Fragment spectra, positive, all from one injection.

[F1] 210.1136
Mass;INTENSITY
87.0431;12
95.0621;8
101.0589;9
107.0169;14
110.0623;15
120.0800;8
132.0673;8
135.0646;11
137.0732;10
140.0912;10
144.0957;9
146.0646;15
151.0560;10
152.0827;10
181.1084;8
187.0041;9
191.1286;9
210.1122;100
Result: Ion formula probably C11H16NO3+. A better scan would help confirm this. RT 33 s.

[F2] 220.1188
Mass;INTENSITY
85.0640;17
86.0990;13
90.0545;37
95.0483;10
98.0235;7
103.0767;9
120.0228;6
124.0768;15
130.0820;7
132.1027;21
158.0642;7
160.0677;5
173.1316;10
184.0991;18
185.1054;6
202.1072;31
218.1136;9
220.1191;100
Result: Composition C9H18NO5+; not identified further. RT 35 s.

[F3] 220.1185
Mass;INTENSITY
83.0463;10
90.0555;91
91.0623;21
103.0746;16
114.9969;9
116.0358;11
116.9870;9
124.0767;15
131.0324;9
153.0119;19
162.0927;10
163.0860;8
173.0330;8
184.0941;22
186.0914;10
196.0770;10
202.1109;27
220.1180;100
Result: [M+H]+ of C9H17NO5; best candidate, uncertain: pantothenic acid, CC(C)(CO)C(O)C(=O)NCCC(=O)O. RT 36 s.

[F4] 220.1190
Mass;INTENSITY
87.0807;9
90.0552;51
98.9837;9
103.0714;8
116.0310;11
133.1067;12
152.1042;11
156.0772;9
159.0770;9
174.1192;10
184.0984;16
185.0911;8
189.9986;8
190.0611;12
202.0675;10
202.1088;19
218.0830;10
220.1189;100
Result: [M+H]+ of C9H17NO5; best candidate, uncertain: pantothenic acid, CC(C)(CO)C(O)C(=O)NCCC(=O)O. RT 37 s.

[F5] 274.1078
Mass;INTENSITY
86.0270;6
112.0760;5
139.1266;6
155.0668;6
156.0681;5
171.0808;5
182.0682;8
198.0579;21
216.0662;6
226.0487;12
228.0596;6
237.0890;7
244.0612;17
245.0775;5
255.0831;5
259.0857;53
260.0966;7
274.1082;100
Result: Ion C15H16NO4+, likely [M+H]+ of C15H15NO4; structure open. RT 41 s.

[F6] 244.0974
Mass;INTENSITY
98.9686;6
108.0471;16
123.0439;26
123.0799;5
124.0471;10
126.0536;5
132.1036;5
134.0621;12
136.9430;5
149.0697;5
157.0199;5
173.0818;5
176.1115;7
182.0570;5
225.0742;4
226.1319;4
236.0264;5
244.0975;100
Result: Composition C14H14NO3+; not identified further. RT 41 s.

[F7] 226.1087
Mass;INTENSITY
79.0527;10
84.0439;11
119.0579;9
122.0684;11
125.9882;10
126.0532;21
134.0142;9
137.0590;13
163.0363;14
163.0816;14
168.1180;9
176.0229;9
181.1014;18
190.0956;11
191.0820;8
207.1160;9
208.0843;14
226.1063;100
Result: Ion formula probably C11H16NO4+. A better scan would help confirm this. RT 42 s.

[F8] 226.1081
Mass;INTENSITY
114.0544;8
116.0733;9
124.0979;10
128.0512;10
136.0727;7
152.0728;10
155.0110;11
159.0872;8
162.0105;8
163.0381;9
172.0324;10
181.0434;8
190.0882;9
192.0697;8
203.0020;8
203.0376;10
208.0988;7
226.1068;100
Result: Ion formula probably C11H16NO4+. A better scan would help confirm this. RT 44 s.

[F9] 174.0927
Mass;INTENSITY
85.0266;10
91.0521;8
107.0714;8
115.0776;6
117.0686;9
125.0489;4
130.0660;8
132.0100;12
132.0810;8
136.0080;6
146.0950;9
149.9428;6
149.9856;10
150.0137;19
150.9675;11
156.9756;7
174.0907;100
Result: Ion formula probably C11H12NO+. A better scan would help confirm this. RT 44 s.

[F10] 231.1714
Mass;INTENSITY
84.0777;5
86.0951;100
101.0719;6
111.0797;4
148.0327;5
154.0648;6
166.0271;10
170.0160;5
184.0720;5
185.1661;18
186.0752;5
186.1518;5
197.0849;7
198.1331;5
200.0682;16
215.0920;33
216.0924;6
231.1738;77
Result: Ion C11H23N2O3+, likely [M+H]+ of C11H22N2O3; structure open. RT 44 s.

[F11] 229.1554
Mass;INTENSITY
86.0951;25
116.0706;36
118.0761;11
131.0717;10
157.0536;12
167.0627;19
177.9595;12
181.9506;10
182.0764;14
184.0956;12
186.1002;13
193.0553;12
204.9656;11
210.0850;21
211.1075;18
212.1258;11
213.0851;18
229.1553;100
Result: Composition C11H21N2O3+; not identified further. A better scan would help confirm this. RT 48 s.

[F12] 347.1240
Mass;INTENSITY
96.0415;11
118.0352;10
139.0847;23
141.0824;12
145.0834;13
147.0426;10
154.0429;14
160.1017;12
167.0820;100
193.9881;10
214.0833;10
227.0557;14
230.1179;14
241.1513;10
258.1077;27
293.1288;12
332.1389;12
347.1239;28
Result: Ion formula probably C17H19N2O6+. A better scan would help confirm this. RT 49 s.

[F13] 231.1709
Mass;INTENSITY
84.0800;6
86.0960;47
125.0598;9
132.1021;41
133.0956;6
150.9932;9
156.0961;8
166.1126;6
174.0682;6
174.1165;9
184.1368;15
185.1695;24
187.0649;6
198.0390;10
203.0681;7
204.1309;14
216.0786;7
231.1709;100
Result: Ion C11H23N2O3+, likely [M+H]+ of C11H22N2O3; structure open. RT 52 s.

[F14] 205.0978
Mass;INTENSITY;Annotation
97.0642;4;
105.0709;4;C8H9+
117.0600;6;
118.0638;9;
119.0327;3;
128.0640;3;
131.0717;3;
132.0830;4;
140.1097;3;
142.0656;5;C10H8N+
143.0727;7;
144.0803;15;C10H10N+
146.0612;32;
159.0895;5;
171.0654;3;
178.1258;3;
188.0708;100;C11H10NO2+
189.0708;10;
Result: [M+H]+ of C11H12N2O2, probably Tryptophan, NC(Cc1c[nH]c2ccccc12)C(=O)O. Likely class: Indoles and derivatives. A better scan would help confirm this. RT 52 s.
Ranked candidates for C11H12N2O2 [M+H]+: Tryptophan, NC(Cc1c[nH]c2ccccc12)C(=O)O: 0.87; other: 0.13

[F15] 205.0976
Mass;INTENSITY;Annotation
115.0550;2;
118.0628;4;
130.0659;5;C9H8N+ indolylmethyl (quinolinium)
132.0750;3;
143.0660;3;
144.0829;4;
146.0603;10;C9H8NO+
159.0959;8;
188.0707;100;C11H10NO2+
189.0755;15;
192.0646;2;
205.0995;8;
Result: [M+H]+ of C11H12N2O2, probably Tryptophan, NC(Cc1c[nH]c2ccccc12)C(=O)O. Likely class: Indoles and derivatives. RT 55 s.
Ranked candidates for C11H12N2O2 [M+H]+: Tryptophan, NC(Cc1c[nH]c2ccccc12)C(=O)O: 0.81; other: 0.19

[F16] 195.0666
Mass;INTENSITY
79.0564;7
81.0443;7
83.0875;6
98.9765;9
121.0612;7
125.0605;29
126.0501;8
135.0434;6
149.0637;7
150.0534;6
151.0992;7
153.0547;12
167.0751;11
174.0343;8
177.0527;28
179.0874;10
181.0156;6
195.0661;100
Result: Ion formula probably C10H11O4+. RT 56 s.

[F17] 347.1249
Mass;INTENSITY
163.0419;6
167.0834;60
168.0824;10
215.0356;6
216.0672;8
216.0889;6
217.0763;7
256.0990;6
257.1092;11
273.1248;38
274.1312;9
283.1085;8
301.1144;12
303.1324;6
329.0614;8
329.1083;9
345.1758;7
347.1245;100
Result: Ion formula probably C17H19N2O6+. A better scan would help confirm this. RT 57 s.

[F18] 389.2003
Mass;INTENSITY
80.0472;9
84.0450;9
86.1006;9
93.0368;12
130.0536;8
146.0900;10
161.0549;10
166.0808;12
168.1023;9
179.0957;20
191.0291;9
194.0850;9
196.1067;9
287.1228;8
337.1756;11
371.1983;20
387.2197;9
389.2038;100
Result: Small ions: 84.0450 C4H6NO+. Possible markers: 84.0450 (glutamate or glutamine fragment). RT 58 s.

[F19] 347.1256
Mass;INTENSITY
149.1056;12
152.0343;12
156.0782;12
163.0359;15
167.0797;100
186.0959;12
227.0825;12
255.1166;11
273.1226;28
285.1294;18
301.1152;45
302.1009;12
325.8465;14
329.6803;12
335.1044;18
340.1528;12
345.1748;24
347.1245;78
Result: Ion formula probably C17H19N2O6+. A better scan would help confirm this. RT 59 s.

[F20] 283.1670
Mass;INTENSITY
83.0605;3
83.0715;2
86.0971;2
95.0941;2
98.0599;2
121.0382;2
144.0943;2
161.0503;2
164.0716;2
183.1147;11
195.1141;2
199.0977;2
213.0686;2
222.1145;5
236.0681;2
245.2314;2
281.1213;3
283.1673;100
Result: Small ions: 86.0971 C5H12N+, 83.0605 C4H7N2+. RT 62 s.

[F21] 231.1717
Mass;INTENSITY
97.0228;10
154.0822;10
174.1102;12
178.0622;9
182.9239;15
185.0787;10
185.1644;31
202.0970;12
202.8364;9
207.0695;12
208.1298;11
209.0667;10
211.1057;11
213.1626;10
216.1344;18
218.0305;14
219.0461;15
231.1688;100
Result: Composition C11H23N2O3+; not identified further. A better scan would help confirm this. RT 67 s.

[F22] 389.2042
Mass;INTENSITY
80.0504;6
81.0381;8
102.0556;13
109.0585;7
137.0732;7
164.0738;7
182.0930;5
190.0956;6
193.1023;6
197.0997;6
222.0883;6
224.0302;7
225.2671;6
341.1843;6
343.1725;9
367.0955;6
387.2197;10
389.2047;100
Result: Small ions: 102.0556 C4H8NO2+, 80.0504 C5H6N+. RT 67 s.

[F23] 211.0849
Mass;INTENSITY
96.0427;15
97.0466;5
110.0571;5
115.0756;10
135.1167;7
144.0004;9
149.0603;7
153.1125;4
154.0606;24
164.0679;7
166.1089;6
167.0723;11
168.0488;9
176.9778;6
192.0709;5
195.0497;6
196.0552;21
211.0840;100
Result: Small ions: 115.0756 C6H11O2+. RT 74 s.

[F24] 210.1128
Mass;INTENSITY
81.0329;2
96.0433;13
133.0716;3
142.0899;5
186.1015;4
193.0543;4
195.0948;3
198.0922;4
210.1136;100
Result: Ion C11H16NO3+, likely [M+H]+ of C11H15NO3; structure open. RT 75 s.

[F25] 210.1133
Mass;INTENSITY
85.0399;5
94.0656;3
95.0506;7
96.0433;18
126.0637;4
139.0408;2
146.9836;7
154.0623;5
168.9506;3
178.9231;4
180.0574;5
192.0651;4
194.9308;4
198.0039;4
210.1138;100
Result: Ion formula probably C11H16NO3+. RT 76 s.
